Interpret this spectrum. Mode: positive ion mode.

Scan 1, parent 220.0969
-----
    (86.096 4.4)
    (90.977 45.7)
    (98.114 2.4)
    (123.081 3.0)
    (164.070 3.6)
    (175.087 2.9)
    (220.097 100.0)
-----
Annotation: Ion formula probably C12H14NO3+. A better scan would help confirm this. RT = 1.2 min

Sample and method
Species: Homo sapiens
Mass spectrometer: Q Exactive
Preparation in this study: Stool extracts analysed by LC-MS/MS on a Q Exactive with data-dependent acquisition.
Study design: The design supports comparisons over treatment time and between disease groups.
Time: week 14
Clinical group: ulcerative colitis
Material: feces
Title: Untargeted Metabolomics Samples UCSD
